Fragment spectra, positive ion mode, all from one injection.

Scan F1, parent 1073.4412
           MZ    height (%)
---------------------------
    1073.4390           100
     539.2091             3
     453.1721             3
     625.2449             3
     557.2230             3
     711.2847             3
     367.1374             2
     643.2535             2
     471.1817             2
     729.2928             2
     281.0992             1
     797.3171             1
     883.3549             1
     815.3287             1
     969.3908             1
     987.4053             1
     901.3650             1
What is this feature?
Likely formula C48H74O25 ([M+Na]+, ion C48H74NaO25+). Confidence 0.89. Retention time: 11.9 min.
Ranked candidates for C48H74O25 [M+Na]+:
CC(O)CC(=O)OC(C)CC(=O)OC(C)CC(=O)OC(C)CC(=O)OC(C)CC(=O)OC(C)CC(=O)OC(C)CC(=O)OC(C)CC(=O)OC(C)CC(=O)OC(C)CC(=O)OC(C)CC(=O)OC(C)CC(=O)O (in silico) (0.21)
something else (0.79)

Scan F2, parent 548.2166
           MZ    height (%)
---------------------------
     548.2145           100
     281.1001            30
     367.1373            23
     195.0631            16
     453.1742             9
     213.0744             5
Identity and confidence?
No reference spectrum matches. Tentative formulas, best first: C24H38NO11S+ (100% of fragment height). Retention time: 11.9 min.

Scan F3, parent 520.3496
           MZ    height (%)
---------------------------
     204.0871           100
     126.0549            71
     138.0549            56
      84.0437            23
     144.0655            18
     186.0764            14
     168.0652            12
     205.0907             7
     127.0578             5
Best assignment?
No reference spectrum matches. Tentative formulas, best first: C26H50NO9+ (91% of fragment height); C27H54NO4S2+ (100% of fragment height). Small ions: 144.0655 C6H10NO3+. Retention time: 11.6 min.

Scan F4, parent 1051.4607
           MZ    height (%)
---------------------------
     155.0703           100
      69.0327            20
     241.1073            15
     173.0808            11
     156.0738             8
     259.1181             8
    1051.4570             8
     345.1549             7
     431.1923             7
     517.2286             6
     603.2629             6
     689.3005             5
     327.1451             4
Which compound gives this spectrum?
Likely formula C48H74O25 ([M+H]+, ion C48H75O25+). Likely class: Carboxylic acids and derivatives. Confidence 0.80. Retention time: 12.0 min.
Ranked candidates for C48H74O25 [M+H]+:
CC(O)CC(=O)OC(C)CC(=O)OC(C)CC(=O)OC(C)CC(=O)OC(C)CC(=O)OC(C)CC(=O)OC(C)CC(=O)OC(C)CC(=O)OC(C)CC(=O)OC(C)CC(=O)OC(C)CC(=O)OC(C)CC(=O)O (in silico) (0.17)
something else (0.83)
Assigned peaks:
69.0327 = C4H5O+
155.0703 = C8H11O3+
173.0808 = C8H13O4+
241.1073 = C12H17O5+
259.1181 = C12H19O6+
327.1451 = C16H23O7+
345.1549 = C16H25O8+
431.1923 = C20H31O10+
517.2286 = C24H37O12+
603.2629 = C28H43O14+
1051.4570 = C48H75O25+ (precursor)

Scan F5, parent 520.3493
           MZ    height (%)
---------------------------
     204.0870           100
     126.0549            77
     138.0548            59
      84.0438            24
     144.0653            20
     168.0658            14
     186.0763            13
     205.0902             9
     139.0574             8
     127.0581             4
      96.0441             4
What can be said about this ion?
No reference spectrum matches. Tentative formulas, best first: C27H54NO4S2+ (100% of fragment height). Small ions: 144.0653 C6H10NO3+, 84.0438 C4H6NO+. Commonly read as 84.0438 (glutamate or glutamine fragment), though other structures fit. Retention time: 11.5 min.

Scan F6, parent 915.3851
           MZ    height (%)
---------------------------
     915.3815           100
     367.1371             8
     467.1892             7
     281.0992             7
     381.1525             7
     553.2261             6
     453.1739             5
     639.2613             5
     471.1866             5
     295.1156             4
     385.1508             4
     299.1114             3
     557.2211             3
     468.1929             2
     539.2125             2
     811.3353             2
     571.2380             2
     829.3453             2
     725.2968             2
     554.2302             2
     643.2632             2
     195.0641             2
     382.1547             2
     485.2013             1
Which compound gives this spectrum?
Likely formula C41H64O21 ([M+Na]+, ion C41H64NaO21+). Confidence 0.88. Retention time: 11.4 min.
Assigned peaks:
195.0641 = C10H11O4+
385.1508 = C18H25O9+
471.1866 = C22H31O11+
643.2632 = C23H47O20+
915.3815 = C41H64NaO21+ (precursor)

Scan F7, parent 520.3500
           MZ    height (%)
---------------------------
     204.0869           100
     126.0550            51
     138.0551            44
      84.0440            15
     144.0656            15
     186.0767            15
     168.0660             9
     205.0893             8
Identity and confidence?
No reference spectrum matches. Tentative formulas, best first: C26H50NO9+ (100% of fragment height). Small ions: 144.0656 C6H10NO3+, 84.0440 C4H6NO+. Commonly read as 84.0440 (glutamate or glutamine fragment), though other structures fit. Retention time: 11.5 min.

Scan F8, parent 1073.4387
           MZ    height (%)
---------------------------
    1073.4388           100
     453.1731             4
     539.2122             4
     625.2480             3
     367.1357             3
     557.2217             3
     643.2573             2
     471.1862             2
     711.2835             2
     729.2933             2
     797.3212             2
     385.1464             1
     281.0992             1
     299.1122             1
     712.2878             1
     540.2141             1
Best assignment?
Likely formula C48H74O25 ([M+Na]+, ion C48H74NaO25+). Confidence 0.90. Retention time: 12.0 min.
Ranked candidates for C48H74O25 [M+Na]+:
CC(O)CC(=O)OC(C)CC(=O)OC(C)CC(=O)OC(C)CC(=O)OC(C)CC(=O)OC(C)CC(=O)OC(C)CC(=O)OC(C)CC(=O)OC(C)CC(=O)OC(C)CC(=O)OC(C)CC(=O)OC(C)CC(=O)O (in silico) (0.21)
something else (0.79)
Assigned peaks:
299.1122 = C14H19O7+
1073.4388 = C48H74NaO25+ (precursor)

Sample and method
Source: Burkholderia cenocepacia
Instrument: impact II
Sample metadata: strain: J2315; medium: synthetic CF sputum medium (SCFM2); method: positive mode, impact II
Data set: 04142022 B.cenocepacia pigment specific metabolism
